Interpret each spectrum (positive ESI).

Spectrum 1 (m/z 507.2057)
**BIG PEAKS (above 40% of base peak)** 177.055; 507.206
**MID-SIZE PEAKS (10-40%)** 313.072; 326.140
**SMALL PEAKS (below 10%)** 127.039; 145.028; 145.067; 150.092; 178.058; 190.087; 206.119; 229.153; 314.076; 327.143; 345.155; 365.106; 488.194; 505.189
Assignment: Precursor loses C6H10O5 to 345.155. Low-mass fragments fit 150.092 C9H12NO+. Retention 3.6 min.

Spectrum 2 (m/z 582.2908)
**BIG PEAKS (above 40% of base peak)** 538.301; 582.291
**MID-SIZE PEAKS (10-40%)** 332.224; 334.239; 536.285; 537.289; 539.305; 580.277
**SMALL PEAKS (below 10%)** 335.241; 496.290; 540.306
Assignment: Precursor loses CO2 to 538.301, CH2O2 to 536.285. Retention 3.6 min.

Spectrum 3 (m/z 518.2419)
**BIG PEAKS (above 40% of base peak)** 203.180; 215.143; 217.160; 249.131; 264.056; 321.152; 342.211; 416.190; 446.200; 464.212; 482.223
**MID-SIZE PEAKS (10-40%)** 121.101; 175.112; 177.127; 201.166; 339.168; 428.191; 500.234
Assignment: Precursor loses 2 H2O to 482.223, 3 H2O to 464.212, C6H8O6 to 342.211. Low-mass fragments fit 121.101 C9H13+. Retention 3.6 min.

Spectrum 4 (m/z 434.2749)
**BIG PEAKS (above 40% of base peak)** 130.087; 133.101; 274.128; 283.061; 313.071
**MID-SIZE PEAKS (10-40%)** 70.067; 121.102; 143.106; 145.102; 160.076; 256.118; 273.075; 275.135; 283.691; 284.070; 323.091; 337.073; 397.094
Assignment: Low-mass fragments fit 145.102 C11H13+, 133.101 C10H13+, 130.087 C6H12NO2+, 121.102 C9H13+. Retention 3.7 min.

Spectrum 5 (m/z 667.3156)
**BIG PEAKS (above 40% of base peak)** 345.153 [C14H26NaO8+]
**MID-SIZE PEAKS (10-40%)** 346.157; 622.027
Assignment: Likely formula C14H26O8 ([2M+Na]+, ion C28H52NaO16+). Another ion of the same compound would help confirm this. Retention 3.8 min.

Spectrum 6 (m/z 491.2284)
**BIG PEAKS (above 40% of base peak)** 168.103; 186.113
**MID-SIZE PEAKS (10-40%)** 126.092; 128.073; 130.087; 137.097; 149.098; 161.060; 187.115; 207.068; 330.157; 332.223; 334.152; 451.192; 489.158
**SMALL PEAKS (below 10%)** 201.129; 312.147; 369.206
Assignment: Low-mass fragments fit 137.097 C9H13O+, 130.087 C6H12NO2+. Retention 3.9 min.

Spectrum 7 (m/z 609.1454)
**BIG PEAKS (above 40% of base peak)** 303.051 [C15H11O7+]
**MID-SIZE PEAKS (10-40%)** 127.039 [C6H7O3+]; 304.054
**SMALL PEAKS (below 10%)** 145.050 [C6H9O4+]
Assignment: [M+H]+ of C27H28O16; a weak lead is CC(O)(CC(=O)O)CC(=O)OCC1OC(Oc2c(-c3ccc(O)c(O)c3)oc3cc(O)cc(O)c3c2=O)C(O)C(O)C1O or something close to it. Retention 3.9 min.
Candidates for C27H28O16 [M+H]+, with the chance of each: CC(O)(CC(=O)O)CC(=O)OCC1OC(Oc2c(-c3ccc(O)c(O)c3)oc3cc(O)cc(O)c3c2=O)C(O)C(O)C1O: 0.34; not listed: 0.66

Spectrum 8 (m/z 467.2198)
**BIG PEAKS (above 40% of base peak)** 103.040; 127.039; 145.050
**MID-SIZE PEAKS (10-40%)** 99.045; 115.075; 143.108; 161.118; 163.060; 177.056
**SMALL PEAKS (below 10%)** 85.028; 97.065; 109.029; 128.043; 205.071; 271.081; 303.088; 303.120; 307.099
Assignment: Low-mass fragments fit 143.108 C8H15O2+, 109.029 C6H5O2+, 103.040 C4H7O3+, 99.045 C5H7O2+, 97.065 C6H9O+, 85.028 C4H5O2+. Retention 4.3 min.

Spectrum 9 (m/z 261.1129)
**BIG PEAKS (above 40% of base peak)** 131.050 [C9H7O+ loss of C6H10O3]; 189.055 [C11H9O3+ loss of C4H8O]
**MID-SIZE PEAKS (10-40%)** 159.045 [C10H7O2+ loss of C5H10O2]
**SMALL PEAKS (below 10%)** 103.055 [C8H7+ loss of C7H10O4]; 132.053; 161.061 [C10H9O2+ loss of C5H8O2]; 190.059
Assignment: [M+H]+ of C15H16O4; a weak lead is Isomeranzin, COc1ccc2ccc(=O)oc2c1CC(=O)C(C)C or something close to it. Likely class: Coumarins and derivatives. Retention 4.3 min.
Candidates, with the chance of each: Meranzin, COc1ccc2ccc(=O)oc2c1CC(O)C(C)(C)O as [M+H-H2O]+: 0.13; Isomeranzin, COc1ccc2ccc(=O)oc2c1CC(=O)C(C)C as [M+H]+: 0.09; Meranzin, COc1ccc2ccc(=O)oc2c1CC1OC1(C)C as [M+H]+: 0.08; not listed: 0.70

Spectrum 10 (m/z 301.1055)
**BIG PEAKS (above 40% of base peak)** 301.105 [C15H18NaO5+ precursor]
**MID-SIZE PEAKS (10-40%)** 153.019 [C7H5O4+ loss of C8H13NaO]
**SMALL PEAKS (below 10%)** 137.059; 145.027 [C7H6NaO2+ loss of C8H12O3]; 177.009; 177.057
Assignment: Tentative composition C15H18NaO5+. Retention 4.3 min.

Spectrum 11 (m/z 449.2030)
**BIG PEAKS (above 40% of base peak)** 127.039 [C6H7O3+]; 226.120 [C12H18O4+•]
**MID-SIZE PEAKS (10-40%)** 85.029 [C4H5O2+]; 99.045 [C5H7O2+]; 103.039 [C4H7O3+]; 109.029 [C6H5O2+]; 115.077 [C6H11O2+]; 120.045; 128.044; 130.065; 143.106; 145.051 [C6H9O4+]; 159.092; 177.056 [C10H9O3+]; 287.057; 357.159
**SMALL PEAKS (below 10%)** 81.034 [C5H5O+]; 187.061 [C8H11O5+]
Assignment: Tentative composition C20H33O11+. Retention 4.3 min.

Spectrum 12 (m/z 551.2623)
**BIG PEAKS (above 40% of base peak)** 287.126 [C15H20NaO4+]
**MID-SIZE PEAKS (10-40%)** 109.029 [C6H5O2+]; 127.039 [C6H7O3+]; 231.051 [C9H11O7+]; 288.130
**SMALL PEAKS (below 10%)** 143.107 [C8H15O2+]; 145.050 [C6H9O4+]; 147.030 [C5H7O5+]; 213.040 [C9H9O6+]; 291.071
Assignment: Tentative composition C30H40NaO8+. Retention 4.5 min.

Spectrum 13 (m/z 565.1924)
**BIG PEAKS (above 40% of base peak)** 257.082 [C15H13O4+]
**MID-SIZE PEAKS (10-40%)** 127.039 [C6H7O3+]; 153.019 [C7H5O4+]; 258.086
**SMALL PEAKS (below 10%)** 85.029 [C4H5O2+]; 129.056; 177.055 [C10H9O3+]; 563.246
Assignment: [M+H]+ of C27H32O13; a weak lead is CC1OC(OCC2OC(Oc3cc(O)c4c(c3)OC(c3ccccc3)CC4=O)C(O)C(O)C2O)C(O)C(O)C1O or something close to it. Likely class: Flavonoids. Retention 4.5 min.
Candidates for C27H32O13 [M+H]+, with the chance of each: CC1OC(OCC2OC(Oc3cc(O)c4c(c3)OC(c3ccccc3)CC4=O)C(O)C(O)C2O)C(O)C(O)C1O: 0.24; Pinocembrin 7-rhamnosylglucoside, CC1OC(OC2C(Oc3cc(O)c4c(c3)OC(c3ccccc3)CC4=O)OC(CO)C(O)C2O)C(O)C(O)C1O: 0.17; CC1OC(OC2C(O)C(CO)OC(Oc3cc(O)c4c(c3)OC(c3ccccc3)CC4=O)C2O)C(O)C(O)C1O: 0.04; not listed: 0.55

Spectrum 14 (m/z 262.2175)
**BIG PEAKS (above 40% of base peak)** 180.139 [C11H18NO+ loss of C6H10]; 262.217 [C17H28NO+ precursor]
**MID-SIZE PEAKS (10-40%)** 135.105 [C9H13N+•]; 162.129 [C11H16N+ loss of C6H12O]
**SMALL PEAKS (below 10%)** 98.975; 107.087 [C8H11+ loss of C9H17NO]; 134.097 [C9H12N+ loss of C8H16O]; 136.111; 140.109; 147.104 [C10H13N+•]; 166.123 [C10H16NO+ loss of C7H12]; 178.123 [C11H16NO+ loss of C6H12]; 181.143; 204.140 [C13H18NO+ loss of C4H10]; 219.163 [C14H21NO+•]; 230.156; 232.171 [C15H22NO+ loss of C2H6]; 260.203
Assignment: Likely formula C17H27NO ([M+H]+, ion C17H28NO+). Retention 4.6 min.

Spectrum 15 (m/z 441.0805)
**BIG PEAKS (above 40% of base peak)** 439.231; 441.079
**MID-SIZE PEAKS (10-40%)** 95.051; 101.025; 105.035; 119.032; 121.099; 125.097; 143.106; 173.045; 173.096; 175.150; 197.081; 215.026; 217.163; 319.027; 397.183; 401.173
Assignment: Tentative composition C20H18NaO10+. Another ion of the same compound would help confirm this. Some main peaks are unassigned, so the spectrum may be mixed. Retention 4.6 min.

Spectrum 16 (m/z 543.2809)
**BIG PEAKS (above 40% of base peak)** 127.040 [C6H7O3+]; 217.160 [C15H21O+]; 237.185 [C15H25O2+]
**MID-SIZE PEAKS (10-40%)** 145.053; 175.148 [C13H19+]; 218.163; 235.169 [C15H23O2+]; 238.191; 497.237; 541.227
**SMALL PEAKS (below 10%)** 103.040 [C4H7O3+]; 109.028 [C6H5O2+]; 121.102 [C9H13+]; 161.100; 201.163; 219.171; 361.200 [C21H29O5+ loss of C6H14O6]; 379.208
Assignment: Likely formula C27H42O11 ([M+H]+, ion C27H43O11+). Retention 4.6 min.

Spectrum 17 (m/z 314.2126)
**BIG PEAKS (above 40% of base peak)** 232.134 [C14H18NO2+ loss of C6H10]; 247.157 [C15H21NO2+•]; 314.213 [C20H28NO2+ precursor]
**MID-SIZE PEAKS (10-40%)** 149.059 [C9H9O2+ loss of C11H19N]; 188.143 [C13H18N+ loss of C7H10O2]; 194.119 [C11H16NO2+ loss of C9H12]; 208.134 [C12H18NO2+ loss of C8H10]; 233.142 [C14H19NO2+•]; 234.148; 284.165 [C18H22NO2+ loss of C2H6]; 286.181 [C18H24NO2+ loss of C2H4]; 299.189 [C19H25NO2+•]; 301.205 [C19H27NO2+•]
**SMALL PEAKS (below 10%)** 186.129 [C13H16N+ loss of C7H12O2]; 220.132; 248.161; 254.190; 273.174 [C17H23NO2+•]
Assignment: Tentative composition C20H28NO2+. Retention 4.7 min.

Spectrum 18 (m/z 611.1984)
**BIG PEAKS (above 40% of base peak)** 303.087 [C16H15O6+]
**MID-SIZE PEAKS (10-40%)** 153.019 [C7H5O4+]; 177.056 [C10H9O3+]; 304.091
**SMALL PEAKS (below 10%)** 195.030 [C9H7O5+]; 263.056 [C13H11O6+]
Assignment: [M+H]+ of C28H34O15; a weak lead is Hesperidin, COc1ccc(C2CC(=O)c3c(O)cc(OC4OC(COC5OC(C)C(O)C(O)C5O)C(O)C(O)C4O)cc3O2)cc1O or something close to it. Likely class: Flavonoids. Retention 4.7 min.
Candidates for C28H34O15 [M+H]+, with the chance of each: Hesperidin, COc1ccc(C2CC(=O)c3c(O)cc(OC4OC(COC5OC(C)C(O)C(O)C5O)C(O)C(O)C4O)cc3O2)cc1O: 0.52; Neohesperidin, COc1ccc(C2CC(=O)c3c(O)cc(OC4OC(CO)C(O)C(O)C4OC4OC(C)C(O)C(O)C4O)cc3O2)cc1O: 0.15; not listed: 0.33

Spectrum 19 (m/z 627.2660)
**BIG PEAKS (above 40% of base peak)** 127.040 [C6H7O3+]; 217.160 [C15H21O+]; 235.170 [C15H23O2+]; 624.034
**MID-SIZE PEAKS (10-40%)** 103.040 [C4H7O3+]; 109.029 [C6H5O2+]; 128.043; 145.051 [C6H9O4+]; 187.060 [C8H11O5+]; 213.040 [C9H9O6+]; 218.160; 231.050 [C9H11O7+]; 236.173; 273.061 [C11H13O8+]; 291.069; 303.086; 375.094 [C15H19O11+]; 625.028
Assignment: Likely formula C30H42O14 ([M+H]+, ion C30H43O14+). Retention 4.7 min.

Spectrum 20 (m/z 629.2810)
**BIG PEAKS (above 40% of base peak)** 127.039 [C6H7O3+]; 237.186 [C15H25O2+]; 383.677
**MID-SIZE PEAKS (10-40%)** 109.029 [C6H5O2+]; 145.049 [C6H9O4+]; 187.061 [C8H11O5+]; 231.051 [C9H11O7+]; 238.188; 384.178 [C19H28O8+•]; 384.678
**SMALL PEAKS (below 10%)** 213.042; 217.159 [C15H21O+]; 219.175 [C15H23O+]; 235.170 [C15H23O2+]; 273.061 [C11H13O8+]; 291.073 [C11H15O9+]; 375.095 [C15H19O11+]; 376.147
Assignment: Likely formula C30H44O14 ([M+H]+, ion C30H45O14+). Retention 4.8 min.

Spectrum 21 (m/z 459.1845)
**BIG PEAKS (above 40% of base peak)** 459.185 [C19H32NaO11+ precursor]
**MID-SIZE PEAKS (10-40%)** 415.195 [C18H32NaO9+ loss of CO2]
**SMALL PEAKS (below 10%)** 211.130; 317.084 [C11H18NaO9+ loss of C8H14O2]; 327.142 [C14H24NaO7+ loss of C5H8O4]; 345.154; 373.183 [C16H30NaO8+ loss of C3H2O3]; 387.166; 416.197; 431.152 [C17H28NaO11+ loss of C2H4]
Assignment: Likely formula C19H32O11 ([M+Na]+, ion C19H32NaO11+). Retention 4.9 min.

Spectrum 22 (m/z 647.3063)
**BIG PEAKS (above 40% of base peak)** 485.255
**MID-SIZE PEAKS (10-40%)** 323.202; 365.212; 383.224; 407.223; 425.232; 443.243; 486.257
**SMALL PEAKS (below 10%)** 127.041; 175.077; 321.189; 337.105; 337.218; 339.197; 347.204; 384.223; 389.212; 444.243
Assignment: Precursor loses C6H10O5 to 485.255, C12H20O10 to 323.202. Retention 4.9 min.

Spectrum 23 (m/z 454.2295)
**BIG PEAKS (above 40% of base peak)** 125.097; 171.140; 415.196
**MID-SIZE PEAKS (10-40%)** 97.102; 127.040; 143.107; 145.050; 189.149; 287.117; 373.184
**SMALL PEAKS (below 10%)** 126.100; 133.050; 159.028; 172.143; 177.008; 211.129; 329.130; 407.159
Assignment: Tentative composition C19H36NO11+. Retention 4.9 min.

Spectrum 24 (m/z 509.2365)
**BIG PEAKS (above 40% of base peak)** 289.054 [C9H14NaO9+]; 509.238 [C24H38NaO10+ precursor]
**MID-SIZE PEAKS (10-40%)** 463.231 [C23H36NaO8+ loss of CH2O2]; 465.249 [C23H38NaO8+ loss of CO2]; 491.227 [C24H36NaO9+ loss of H2O]; 507.221
**SMALL PEAKS (below 10%)** 245.063; 271.044 [C9H12NaO8+]; 287.040; 290.058; 466.253; 492.233; 507.295
Assignment: Likely formula C24H38O10 ([M+Na]+, ion C24H38NaO10+). Retention 5.1 min.

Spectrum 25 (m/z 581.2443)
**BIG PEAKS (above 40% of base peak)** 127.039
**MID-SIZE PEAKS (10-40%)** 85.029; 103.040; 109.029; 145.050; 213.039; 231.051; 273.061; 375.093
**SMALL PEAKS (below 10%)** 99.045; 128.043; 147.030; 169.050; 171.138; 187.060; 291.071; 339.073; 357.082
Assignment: Low-mass fragments fit 109.029 C6H5O2+, 103.040 C4H7O3+, 99.045 C5H7O2+, 85.029 C4H5O2+. Retention 5.2 min.

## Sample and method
Source given for the study: food metagenome
Instrument: maXis
This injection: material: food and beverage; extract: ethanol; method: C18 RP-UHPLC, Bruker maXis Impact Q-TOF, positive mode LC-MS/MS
Data set: Global Foodomics dataset 3500
MassIVE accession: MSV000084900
